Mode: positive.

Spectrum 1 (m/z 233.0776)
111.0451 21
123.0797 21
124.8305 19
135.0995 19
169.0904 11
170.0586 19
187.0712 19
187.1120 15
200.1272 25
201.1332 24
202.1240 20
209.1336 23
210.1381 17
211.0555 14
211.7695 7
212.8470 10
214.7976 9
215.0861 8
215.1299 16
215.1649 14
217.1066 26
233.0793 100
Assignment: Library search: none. No formula scored well. Neutral losses: CH2O2 to 187.0712, H3PO4 to 135.0995. RT 4.8 min.

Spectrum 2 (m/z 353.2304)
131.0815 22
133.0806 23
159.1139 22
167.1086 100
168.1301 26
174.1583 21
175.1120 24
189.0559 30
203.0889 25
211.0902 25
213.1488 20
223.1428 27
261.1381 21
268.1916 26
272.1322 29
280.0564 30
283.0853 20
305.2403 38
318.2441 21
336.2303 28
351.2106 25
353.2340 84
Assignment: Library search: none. No formula scored well. Fragments with one fitting formula: 131.0815 C5H11N2O2+. RT 4.8 min.

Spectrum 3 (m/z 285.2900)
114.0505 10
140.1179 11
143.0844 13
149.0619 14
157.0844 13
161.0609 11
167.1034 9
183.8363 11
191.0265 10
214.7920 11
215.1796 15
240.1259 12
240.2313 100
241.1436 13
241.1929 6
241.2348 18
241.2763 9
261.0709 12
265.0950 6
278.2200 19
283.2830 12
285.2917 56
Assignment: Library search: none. No formula scored well. Neutral losses: C2H7N to 240.2313. RT 4.9 min.

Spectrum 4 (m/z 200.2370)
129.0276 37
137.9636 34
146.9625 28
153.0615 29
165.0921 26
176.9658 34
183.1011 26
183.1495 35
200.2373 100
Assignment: Best ion formula, uncertain: C13H30N+. A better scan would help confirm this. Much of the strong signal is not assigned to this ion. RT 5.0 min.

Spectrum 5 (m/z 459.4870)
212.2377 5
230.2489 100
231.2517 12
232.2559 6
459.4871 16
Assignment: Best ion formula, uncertain: C28H63N2O2+. RT 5.2 min.

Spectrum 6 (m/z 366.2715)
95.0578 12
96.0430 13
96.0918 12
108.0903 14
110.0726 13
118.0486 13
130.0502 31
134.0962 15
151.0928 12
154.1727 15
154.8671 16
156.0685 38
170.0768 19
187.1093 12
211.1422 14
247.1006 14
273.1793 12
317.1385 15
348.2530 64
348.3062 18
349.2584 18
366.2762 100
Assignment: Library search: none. No formula scored well. Fragments with one fitting formula: 134.0962 C9H12N+, 130.0502 C5H8NO3+. RT 5.2 min.

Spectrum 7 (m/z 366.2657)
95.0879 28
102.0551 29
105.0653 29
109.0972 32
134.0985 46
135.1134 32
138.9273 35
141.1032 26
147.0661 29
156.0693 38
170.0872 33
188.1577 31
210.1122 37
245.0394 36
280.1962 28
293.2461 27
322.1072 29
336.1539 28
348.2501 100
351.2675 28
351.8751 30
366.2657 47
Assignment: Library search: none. No formula scored well. Fragments with one fitting formula: 105.0653 C3H9N2O2+, 102.0551 C4H8NO2+. RT 5.2 min.

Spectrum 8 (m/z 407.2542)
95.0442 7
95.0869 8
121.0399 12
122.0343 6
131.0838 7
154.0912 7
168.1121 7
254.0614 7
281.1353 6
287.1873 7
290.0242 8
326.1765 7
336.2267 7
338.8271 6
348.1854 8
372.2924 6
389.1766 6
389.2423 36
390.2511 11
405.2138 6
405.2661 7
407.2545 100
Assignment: Best ion formula, uncertain: C22H35N2O5+. RT 5.3 min.

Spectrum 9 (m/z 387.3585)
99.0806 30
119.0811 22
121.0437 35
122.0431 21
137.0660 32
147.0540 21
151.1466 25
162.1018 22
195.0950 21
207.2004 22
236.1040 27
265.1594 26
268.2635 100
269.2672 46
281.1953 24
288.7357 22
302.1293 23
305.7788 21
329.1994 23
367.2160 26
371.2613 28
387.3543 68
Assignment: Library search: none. No formula scored well. Fragments with one fitting formula: 119.0811 C4H11N2O2+, 99.0806 C6H11O+. RT 5.3 min.

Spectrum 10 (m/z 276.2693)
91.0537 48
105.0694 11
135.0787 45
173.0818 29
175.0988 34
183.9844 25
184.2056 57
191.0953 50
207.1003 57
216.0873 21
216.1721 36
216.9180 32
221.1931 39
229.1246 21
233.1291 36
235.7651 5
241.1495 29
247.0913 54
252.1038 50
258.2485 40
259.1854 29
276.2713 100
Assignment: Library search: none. No formula scored well. Fragments with one fitting formula: 105.0694 C8H9+, 91.0537 C7H7+. Commonly read as 91.0537 (benzyl or tropylium), though other structures fit. RT 5.3 min.

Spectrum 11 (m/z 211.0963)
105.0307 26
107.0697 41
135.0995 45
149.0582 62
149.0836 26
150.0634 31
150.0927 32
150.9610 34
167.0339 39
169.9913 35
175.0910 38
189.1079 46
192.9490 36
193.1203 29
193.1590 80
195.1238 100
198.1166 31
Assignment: Best ion formula, uncertain: C11H15O4+. The call may need more than this one scan. Much of the strong signal is not assigned to this ion. RT 5.3 min.

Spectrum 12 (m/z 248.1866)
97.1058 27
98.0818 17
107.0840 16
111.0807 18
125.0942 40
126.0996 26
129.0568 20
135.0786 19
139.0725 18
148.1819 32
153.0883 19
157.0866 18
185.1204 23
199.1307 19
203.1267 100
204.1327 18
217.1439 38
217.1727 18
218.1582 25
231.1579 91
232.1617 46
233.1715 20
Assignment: Best ion formula, uncertain: C12H26NO4+. RT 5.5 min.

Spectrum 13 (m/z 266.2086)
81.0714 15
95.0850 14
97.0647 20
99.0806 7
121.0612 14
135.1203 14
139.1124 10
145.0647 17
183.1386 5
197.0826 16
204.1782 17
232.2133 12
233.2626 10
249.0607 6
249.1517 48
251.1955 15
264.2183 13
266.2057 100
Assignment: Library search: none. No formula scored well. Fragments with one fitting formula: 99.0806 C6H11O+. RT 5.5 min.

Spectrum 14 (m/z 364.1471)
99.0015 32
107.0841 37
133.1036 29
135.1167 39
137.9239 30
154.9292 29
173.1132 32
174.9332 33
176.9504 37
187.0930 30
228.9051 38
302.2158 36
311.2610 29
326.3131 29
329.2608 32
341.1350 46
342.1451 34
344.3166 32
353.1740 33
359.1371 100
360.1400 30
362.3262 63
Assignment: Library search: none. No formula scored well. Fragments with one fitting formula: 135.1167 C10H15+. RT 5.5 min.

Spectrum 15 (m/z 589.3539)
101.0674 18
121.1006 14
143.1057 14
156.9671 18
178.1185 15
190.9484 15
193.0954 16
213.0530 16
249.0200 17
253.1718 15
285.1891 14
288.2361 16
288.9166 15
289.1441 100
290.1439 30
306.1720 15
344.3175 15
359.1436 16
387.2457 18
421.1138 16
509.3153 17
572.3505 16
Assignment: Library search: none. No formula scored well. Fragments with one fitting formula: 121.1006 C9H13+. RT 5.6 min.

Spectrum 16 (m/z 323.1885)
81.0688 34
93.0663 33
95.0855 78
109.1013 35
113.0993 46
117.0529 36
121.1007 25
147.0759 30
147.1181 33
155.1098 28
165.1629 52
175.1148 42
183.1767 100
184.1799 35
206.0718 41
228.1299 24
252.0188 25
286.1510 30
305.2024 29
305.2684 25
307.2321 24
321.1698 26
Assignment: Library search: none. No formula scored well. Fragments with one fitting formula: 121.1007 C9H13+, 109.1013 C8H13+, 95.0855 C7H11+. RT 5.7 min.

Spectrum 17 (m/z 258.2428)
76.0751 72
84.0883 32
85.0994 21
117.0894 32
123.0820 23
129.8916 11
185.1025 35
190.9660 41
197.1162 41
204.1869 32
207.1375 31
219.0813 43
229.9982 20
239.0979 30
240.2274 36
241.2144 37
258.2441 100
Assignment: Likely formula C15H31NO2 ([M+H]+, ion C15H32NO2+). RT 5.7 min.

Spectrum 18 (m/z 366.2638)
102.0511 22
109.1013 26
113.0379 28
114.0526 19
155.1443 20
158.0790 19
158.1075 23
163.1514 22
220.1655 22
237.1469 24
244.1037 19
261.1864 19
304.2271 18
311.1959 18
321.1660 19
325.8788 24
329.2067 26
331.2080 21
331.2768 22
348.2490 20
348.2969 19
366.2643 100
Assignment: Best ion formula, uncertain: C21H36NO4+. RT 5.8 min.

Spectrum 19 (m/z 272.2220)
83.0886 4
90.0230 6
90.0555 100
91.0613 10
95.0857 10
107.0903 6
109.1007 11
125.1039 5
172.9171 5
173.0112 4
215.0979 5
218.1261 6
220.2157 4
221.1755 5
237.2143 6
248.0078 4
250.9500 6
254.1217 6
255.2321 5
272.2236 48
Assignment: Likely formula C15H29NO3 ([M+H]+, ion C15H30NO3+). Class: Carboxylic acids and derivatives. RT 5.9 min.
Annotated peaks: m/z 90.0555 C3H8NO2+; m/z 95.0857 C7H11+; m/z 109.1007 C8H13+; m/z 272.2236 precursor

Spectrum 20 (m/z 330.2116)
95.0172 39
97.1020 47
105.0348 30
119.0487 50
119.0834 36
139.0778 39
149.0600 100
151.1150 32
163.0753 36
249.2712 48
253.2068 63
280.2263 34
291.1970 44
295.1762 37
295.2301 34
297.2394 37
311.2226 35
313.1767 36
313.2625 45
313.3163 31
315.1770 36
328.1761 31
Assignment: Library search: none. No formula scored well. RT 6.0 min.

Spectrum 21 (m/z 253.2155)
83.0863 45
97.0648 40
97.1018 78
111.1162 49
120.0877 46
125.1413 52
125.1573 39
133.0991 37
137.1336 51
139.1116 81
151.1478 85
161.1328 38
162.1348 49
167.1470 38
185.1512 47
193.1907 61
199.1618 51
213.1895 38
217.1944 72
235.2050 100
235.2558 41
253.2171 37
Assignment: Best ion formula, uncertain: C16H29O2+. Much of the strong signal is not assigned to this ion. RT 6.0 min.

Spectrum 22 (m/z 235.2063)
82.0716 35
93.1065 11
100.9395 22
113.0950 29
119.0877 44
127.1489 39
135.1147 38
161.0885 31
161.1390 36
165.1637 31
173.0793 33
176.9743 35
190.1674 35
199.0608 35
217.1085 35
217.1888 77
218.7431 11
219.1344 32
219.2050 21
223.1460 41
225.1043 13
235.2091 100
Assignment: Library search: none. No formula scored well. Fragments with one fitting formula: 165.1637 C12H21+. RT 6.0 min.

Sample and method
Organism or sample type: Homo sapiens
MS platform: maXis
Study design: Skin swabs from a single volunteer were collected at psoriasis lesions and at nearby healthy skin to compare skin metabolites. The design is a pilot observational comparison of lesional versus healthy skin, with blanks and empty swabs.
Method: C18 reverse phase, ESI positive, maXis
Clinical group: healthy
Extract: ethanol-water (1:1)
Material: skin swab
Study: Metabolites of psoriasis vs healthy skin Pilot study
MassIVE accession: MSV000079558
